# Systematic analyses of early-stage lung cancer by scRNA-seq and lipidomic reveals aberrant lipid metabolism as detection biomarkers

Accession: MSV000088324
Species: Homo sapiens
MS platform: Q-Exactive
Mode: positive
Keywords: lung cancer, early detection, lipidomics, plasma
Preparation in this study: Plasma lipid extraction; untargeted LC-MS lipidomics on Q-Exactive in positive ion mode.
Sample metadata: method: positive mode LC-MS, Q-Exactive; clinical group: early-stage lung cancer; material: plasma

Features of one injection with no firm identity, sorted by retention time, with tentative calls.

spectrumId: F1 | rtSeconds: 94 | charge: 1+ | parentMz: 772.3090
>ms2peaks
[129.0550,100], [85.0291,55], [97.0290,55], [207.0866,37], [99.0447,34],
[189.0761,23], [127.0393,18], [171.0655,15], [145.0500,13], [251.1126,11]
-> Fragments with one fitting formula: 85.0291 C4H5O2+.

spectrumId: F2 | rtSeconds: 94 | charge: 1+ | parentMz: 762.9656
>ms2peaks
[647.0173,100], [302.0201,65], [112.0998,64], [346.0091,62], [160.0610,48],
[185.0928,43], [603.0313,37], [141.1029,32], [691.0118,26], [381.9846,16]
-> Unassigned.

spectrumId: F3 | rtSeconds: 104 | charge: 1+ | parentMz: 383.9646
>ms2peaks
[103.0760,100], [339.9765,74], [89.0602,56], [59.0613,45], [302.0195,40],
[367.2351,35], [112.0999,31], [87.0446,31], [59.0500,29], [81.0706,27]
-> Losses from the precursor: CO2 to 339.9765. Fragments with one fitting formula: 89.0602 C4H9O2+, 87.0446 C4H7O2+, 81.0706 C6H9+, 59.0613 C2H7N2+, 59.0500 C3H7O+. Possible markers: 89.0602 (polyethylene glycol unit).

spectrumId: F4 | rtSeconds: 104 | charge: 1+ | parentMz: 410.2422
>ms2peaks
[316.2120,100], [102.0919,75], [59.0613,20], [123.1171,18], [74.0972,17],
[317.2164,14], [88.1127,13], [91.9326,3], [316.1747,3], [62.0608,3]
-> Fragments with one fitting formula: 123.1171 C9H15+, 88.1127 C5H14N+, 74.0972 C4H12N+, 59.0613 C2H7N2+.

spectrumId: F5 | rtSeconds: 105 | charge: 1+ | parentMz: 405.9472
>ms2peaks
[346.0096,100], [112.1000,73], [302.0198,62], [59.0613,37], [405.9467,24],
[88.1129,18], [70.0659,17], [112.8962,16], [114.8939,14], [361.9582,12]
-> Losses from the precursor: CO2 to 361.9582. Fragments with one fitting formula: 88.1129 C5H14N+, 70.0659 C4H8N+, 59.0613 C2H7N2+. Possible markers: 70.0659 (proline immonium).

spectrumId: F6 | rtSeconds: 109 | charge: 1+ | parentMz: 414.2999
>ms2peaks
[116.0711,100] C5H10NO2+, [59.0613,67], [414.3004,34] C26H40NO3+ precursor, [119.0859,28] C9H11+, [70.0660,27] C4H8N+,
[88.1128,13] C5H14N+, [76.0401,10] C2H6NO2+, [114.0666,9], [215.1797,8] C16H23+ (C10H17NO3 lost), [339.2690,7] C24H35O+ (C2H5NO2 lost)
-> Likely Glycoursodeoxycholic acid, CC(CCC(=O)NCC(=O)O)C1CCC2C3C(O)CC4CC(O)CCC4(C)C3CCC12C or a close isomer (C26H43NO5, [M+H-2H2O]+). Confidence 0.76.
Structure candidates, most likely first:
- Glycoursodeoxycholic acid, CC(CCC(=O)NCC(=O)O)C1CCC2C3C(O)CC4CC(O)CCC4(C)C3CCC12C as [M+H-2H2O]+: 28%
- CC(CCC(=O)NCC(=O)O)C1CCC2C3CC=C4CC(O)CCC4(C)C3CCC12C as [M+H-H2O]+: 7%
- Glycohyodeoxycholic acid, CC(CCC(=O)NCC(=O)O)C1CCC2C3CC(O)C4CC(O)CCC4(C)C3CCC12C as [M+H-2H2O]+: 6%
- glycodeoxycholic acid, CC(CCC(=O)NCC(=O)O)C1CCC2C3CCC4CC(O)CCC4(C)C3CC(O)C12C as [M+H-2H2O]+: 4%
- none of these: 55%

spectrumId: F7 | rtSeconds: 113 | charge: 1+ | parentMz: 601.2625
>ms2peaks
[321.1317,100] C15H22NaO6+, [59.0613,80], [303.1209,45] C15H20NaO5+, [322.1350,13], [88.1128,13],
[184.0738,6], [73.0293,5] C3H5O2+, [91.9313,4], [366.3568,4], [211.8634,4]
-> Ion C30H42NaO11+, likely [M+Na]+ of C30H42O11; structure open. Class: Prenol lipids. Confidence 0.77.
Structure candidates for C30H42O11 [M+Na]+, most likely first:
- Divirensol C, CC(C)C1CCC(O)(COC(=O)C(=CC2C(C(C)C)CCC3(O)COC(=O)C23)CO)C2C(=O)OCC(C(=O)O)=CC12: 8%
- Divirensol A, CC(C)C1CCC2=C(C(=O)OC2)C1C=C(CO)C(=O)OCC1(O)CCC(C(C)C)C(C=C(CO)C(=O)O)C1C(=O)O: 3%
- none of these: 89%

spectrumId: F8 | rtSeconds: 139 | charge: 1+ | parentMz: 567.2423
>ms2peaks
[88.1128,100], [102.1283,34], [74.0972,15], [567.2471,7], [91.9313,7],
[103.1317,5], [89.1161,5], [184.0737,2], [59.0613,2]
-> Fragments with one fitting formula: 102.1283 C6H16N+, 88.1128 C5H14N+, 74.0972 C4H12N+. Ranked ion formulas (unconfirmed): C23H39N2O14+ (score 0.11, explains 73%).

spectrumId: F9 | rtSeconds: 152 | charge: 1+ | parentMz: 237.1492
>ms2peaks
[181.0860,100] C10H13O3+ (C4H8 lost), [135.0806,70] C9H11O+ (C5H10O2 lost), [237.1477,36] C14H21O3+ precursor, [196.1697,28], [155.9741,24],
[173.9848,23], [159.0652,16], [111.9851,13], [132.9584,11], [177.1272,7] C12H17O+ (C2H4O2 lost)
-> Tentative composition C14H21O3+. Confidence 0.81.

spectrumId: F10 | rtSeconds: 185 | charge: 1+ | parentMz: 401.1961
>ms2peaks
[401.1960,100] C23H29O6+ precursor, [300.0996,73] C17H16O5+•, [88.1129,32], [59.0612,30], [301.1066,29] C17H17O5+ (C6H12O lost),
[331.1180,21] C18H19O6+ (C5H10 lost), [285.0767,19] C16H13O5+ (C7H16O lost), [386.1711,15], [242.0938,13] C15H14O3+•, [273.1118,12] C16H17O4+ (C7H12O2 lost)
-> Tentatively Schisandrin B, COc1cc2c(c(OC)c1OC)-c1c(cc3c(c1OC)OCO3)CC(C)C(C)C2 or a related isomer (C23H28O6, [M+H]+). Class: Tannins. Confidence 0.65.
Structure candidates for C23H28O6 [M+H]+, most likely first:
- Schisandrin B, COc1cc2c(c(OC)c1OC)-c1c(cc3c(c1OC)OCO3)CC(C)C(C)C2: 50%
- COc1cc2c(c(OC)c1OC)-c1c(cc3c(c1OC)OCO3)C(C)C(C)(C)C2: 11%
- COc1cc2c(c(OC)c1OC)-c1c(cc(OC)c3c1OCO3)CC(C)C(C)C2: 10%
- COc1cc2c(c(O)c1OC)-c1c(cc3c(c1OC)OCO3)C(C)C(C)C(C)C2: 3%
- none of these: 26%

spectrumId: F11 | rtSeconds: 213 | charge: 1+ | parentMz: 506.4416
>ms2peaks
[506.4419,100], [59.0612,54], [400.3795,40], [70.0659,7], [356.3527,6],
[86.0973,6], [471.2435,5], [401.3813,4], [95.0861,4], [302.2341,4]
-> Fragments with one fitting formula: 95.0861 C7H11+, 86.0973 C5H12N+, 70.0659 C4H8N+, 59.0612 C2H7N2+.

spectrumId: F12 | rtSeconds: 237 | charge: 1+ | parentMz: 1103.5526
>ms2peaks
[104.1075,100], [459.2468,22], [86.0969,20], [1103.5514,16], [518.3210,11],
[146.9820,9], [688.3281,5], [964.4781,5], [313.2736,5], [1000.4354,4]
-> Fragments with one fitting formula: 104.1075 C5H14NO+, 86.0969 C5H12N+. Possible markers: 104.1075 (choline).

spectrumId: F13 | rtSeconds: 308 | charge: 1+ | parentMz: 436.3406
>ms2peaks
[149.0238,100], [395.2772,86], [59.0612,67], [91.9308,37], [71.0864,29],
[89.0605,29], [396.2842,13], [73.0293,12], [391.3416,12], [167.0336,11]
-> Composition C26H46NO4+; not identified further. A better scan would help confirm this. Some main peaks are unassigned, so the spectrum may be mixed.

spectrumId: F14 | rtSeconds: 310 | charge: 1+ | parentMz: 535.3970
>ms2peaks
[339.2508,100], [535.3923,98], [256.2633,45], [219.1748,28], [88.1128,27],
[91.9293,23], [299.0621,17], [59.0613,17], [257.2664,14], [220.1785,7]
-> Fragments with one fitting formula: 88.1128 C5H14N+, 59.0613 C2H7N2+.

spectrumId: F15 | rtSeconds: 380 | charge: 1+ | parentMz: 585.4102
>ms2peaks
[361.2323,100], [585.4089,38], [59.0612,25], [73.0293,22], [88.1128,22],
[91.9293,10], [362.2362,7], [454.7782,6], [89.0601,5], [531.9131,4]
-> Fragments with one fitting formula: 88.1128 C5H14N+, 73.0293 C3H5O2+, 59.0612 C2H7N2+. Ranked ion formulas (unconfirmed): C31H57N2O8+ (score 0.34, explains 74%).

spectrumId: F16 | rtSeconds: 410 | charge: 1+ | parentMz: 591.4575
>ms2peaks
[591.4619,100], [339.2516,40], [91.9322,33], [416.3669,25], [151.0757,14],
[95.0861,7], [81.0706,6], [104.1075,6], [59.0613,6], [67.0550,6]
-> Fragments with one fitting formula: 104.1075 C5H14NO+, 95.0861 C7H11+, 81.0706 C6H9+, 67.0550 C5H7+, 59.0613 C2H7N2+.

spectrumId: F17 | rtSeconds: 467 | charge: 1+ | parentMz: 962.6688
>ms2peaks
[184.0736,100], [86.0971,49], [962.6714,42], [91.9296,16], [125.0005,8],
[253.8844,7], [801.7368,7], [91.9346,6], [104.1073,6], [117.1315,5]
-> Fragments with one fitting formula: 104.1073 C5H14NO+, 86.0971 C5H12N+.

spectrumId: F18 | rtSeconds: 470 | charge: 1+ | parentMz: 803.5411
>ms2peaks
[413.2671,100] C24H38NaO4+, [91.9290,31], [73.0291,24] C3H5O2+, [91.9350,12], [480.9183,8],
[762.0433,7], [59.0611,6], [101.0557,6], [324.0040,6], [263.7635,6]
-> Tentative composition C48H76NaO8+. Confidence 0.72.

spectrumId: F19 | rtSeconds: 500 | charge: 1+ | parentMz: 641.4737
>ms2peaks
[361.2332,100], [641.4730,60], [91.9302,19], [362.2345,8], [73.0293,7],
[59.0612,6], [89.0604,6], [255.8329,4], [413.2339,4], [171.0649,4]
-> Fragments with one fitting formula: 89.0604 C4H9O2+, 73.0293 C3H5O2+, 59.0612 C2H7N2+. Ranked ion formulas (unconfirmed): C35H65N2O8+ (score 0.14, explains 62%).

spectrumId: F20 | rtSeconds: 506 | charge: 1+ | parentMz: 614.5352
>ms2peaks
[281.2475,100] C18H33O2+, [299.2591,66] C18H35O3+, [263.2372,52] C18H31O+, [69.0707,52] C5H9+, [83.0863,51] C6H11+,
[95.0862,45] C7H11+, [97.1016,43] C7H13+, [81.0707,30] C6H9+, [91.9298,29], [245.2269,28] C18H29+
-> Tentative composition C36H72NO6+. Confidence 0.62.

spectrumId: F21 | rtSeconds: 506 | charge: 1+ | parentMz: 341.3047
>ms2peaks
[301.1413,100], [299.2579,26] C18H35O3+ (C3H6 lost), [71.0864,17] C5H11+, [95.0861,14] C7H11+, [81.0705,13] C6H9+,
[97.1017,12] C7H13+, [83.0862,11] C6H11+, [69.0708,10] C5H9+, [57.0707,9] C4H9+, [91.9315,7]
-> Tentative composition C21H41O3+. Confidence 0.79.

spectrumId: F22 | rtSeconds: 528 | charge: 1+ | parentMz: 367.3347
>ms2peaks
[367.3360,100] C27H43+ precursor, [81.0706,44] C6H9+, [145.1013,39] C11H13+, [91.9314,35], [159.1172,31] C12H15+,
[88.1130,30], [133.1014,22] C10H13+, [95.0864,13] C7H11+, [109.1020,10] C8H13+, [147.1169,10] C11H15+
-> Tentative composition C27H43+. Confidence 0.55.

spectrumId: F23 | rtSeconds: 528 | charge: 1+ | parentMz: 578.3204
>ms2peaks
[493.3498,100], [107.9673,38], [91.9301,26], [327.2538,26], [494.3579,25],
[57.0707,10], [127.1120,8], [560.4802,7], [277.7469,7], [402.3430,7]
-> Fragments with one fitting formula: 57.0707 C4H9+.

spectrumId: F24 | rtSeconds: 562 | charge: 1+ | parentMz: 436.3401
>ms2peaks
[149.0235,100] C8H5O3+, [91.9340,30], [91.9279,14], [59.0612,14], [57.0708,12] C4H9+,
[88.1130,9], [71.0864,9] C5H11+, [167.0335,9] C8H7O4+, [73.0293,8] C3H5O2+, [144.1434,7]
-> Ion C26H46NO4+, likely [M+NH4]+ of C26H42O4; structure open. Class: Benzene and substituted derivatives. A better scan would help confirm this. Confidence 0.86.
Structure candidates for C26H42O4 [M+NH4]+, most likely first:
- Dinonyl phthalate, CCCCCCCCCOC(=O)c1ccccc1C(=O)OCCCCCCCCC: 10%
- Octyl decyl phthalate, CCCCCCCCCCOC(=O)c1ccccc1C(=O)OCCCCCCCC: 5%
- 1-O-heptyl 2-O-undecyl benzene-1,2-dicarboxylate, CCCCCCCCCCCOC(=O)c1ccccc1C(=O)OCCCCCCC: 3%
- bis(2-ethylheptyl) benzene-1,2-dicarboxylate, CCCCCC(CC)COC(=O)c1ccccc1C(=O)OCC(CC)CCCCC: 3%
- none of these: 79%

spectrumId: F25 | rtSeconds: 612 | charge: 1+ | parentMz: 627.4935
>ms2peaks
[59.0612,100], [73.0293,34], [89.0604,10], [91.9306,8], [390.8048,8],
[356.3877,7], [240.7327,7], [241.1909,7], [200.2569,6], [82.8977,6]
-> Fragments with one fitting formula: 89.0604 C4H9O2+, 73.0293 C3H5O2+, 59.0612 C2H7N2+. Ranked ion formulas (unconfirmed): C35H67N2O7+ (score 0.22, explains 63%).

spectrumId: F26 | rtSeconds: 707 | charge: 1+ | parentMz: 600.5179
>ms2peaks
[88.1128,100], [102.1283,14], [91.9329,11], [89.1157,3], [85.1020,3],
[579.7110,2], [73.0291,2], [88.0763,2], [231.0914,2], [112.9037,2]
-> Fragments with one fitting formula: 102.1283 C6H16N+, 88.1128 C5H14N+. Ranked ion formulas (unconfirmed): C35H70NO6+ (score 0.65, explains 68%).

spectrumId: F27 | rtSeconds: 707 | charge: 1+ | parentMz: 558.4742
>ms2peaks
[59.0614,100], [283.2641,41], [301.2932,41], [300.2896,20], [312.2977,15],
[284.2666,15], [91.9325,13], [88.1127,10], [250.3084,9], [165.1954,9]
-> Fragments with one fitting formula: 88.1127 C5H14N+, 59.0614 C2H7N2+.

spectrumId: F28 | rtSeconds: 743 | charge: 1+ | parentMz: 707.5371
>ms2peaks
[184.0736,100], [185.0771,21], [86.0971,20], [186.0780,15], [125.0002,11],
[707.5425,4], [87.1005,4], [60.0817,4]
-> Fragments with one fitting formula: 86.0971 C5H12N+. Ranked ion formulas (unconfirmed): C37H76N2O8P+ (score 0.15, explains 88%).

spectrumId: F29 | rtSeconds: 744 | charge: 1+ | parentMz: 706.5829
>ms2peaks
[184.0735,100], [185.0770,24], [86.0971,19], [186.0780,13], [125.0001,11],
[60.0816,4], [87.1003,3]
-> Fragments with one fitting formula: 86.0971 C5H12N+. Ranked ion formulas (unconfirmed): C38H81N3O6P+ (score 0.16, explains 95%).

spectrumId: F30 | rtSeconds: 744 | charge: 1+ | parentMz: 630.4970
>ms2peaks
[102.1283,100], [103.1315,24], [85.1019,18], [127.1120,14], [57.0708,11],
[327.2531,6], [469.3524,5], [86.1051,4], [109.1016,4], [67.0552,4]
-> Fragments with one fitting formula: 102.1283 C6H16N+, 85.1019 C6H13+, 57.0708 C4H9+. Ranked ion formulas (unconfirmed): C35H68NO8+ (score 0.23, explains 83%).

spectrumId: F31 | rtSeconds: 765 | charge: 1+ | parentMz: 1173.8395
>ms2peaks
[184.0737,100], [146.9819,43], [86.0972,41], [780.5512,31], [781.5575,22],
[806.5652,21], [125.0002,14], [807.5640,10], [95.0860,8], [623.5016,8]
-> Fragments with one fitting formula: 95.0860 C7H11+, 86.0972 C5H12N+.

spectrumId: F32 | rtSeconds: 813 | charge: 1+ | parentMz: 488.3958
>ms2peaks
[327.2535,100] C19H35O4+ (C8H19NO2 lost), [57.0708,42] C4H9+, [127.1121,40] C8H15O+, [328.2565,12], [109.1018,7] C8H13+,
[73.0294,3], [91.9326,3], [327.2144,3], [102.1283,2]
-> Tentative composition C27H54NO6+.

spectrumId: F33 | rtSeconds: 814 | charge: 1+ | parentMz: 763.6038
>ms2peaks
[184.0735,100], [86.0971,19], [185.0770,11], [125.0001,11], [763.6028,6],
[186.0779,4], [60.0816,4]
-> Tentatively the lipid PC 34:0 (C42H84NO8P, [M+H]+). The selected precursor is its M+1 isotope peak. Confidence 0.58.

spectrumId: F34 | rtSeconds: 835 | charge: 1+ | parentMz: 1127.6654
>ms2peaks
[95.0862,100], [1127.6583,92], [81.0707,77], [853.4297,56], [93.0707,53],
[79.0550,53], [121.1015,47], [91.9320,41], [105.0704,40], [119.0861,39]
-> Fragments with one fitting formula: 121.1015 C9H13+, 119.0861 C9H11+, 105.0704 C8H9+, 95.0862 C7H11+, 93.0707 C7H9+, 81.0707 C6H9+, 79.0550 C6H7+.
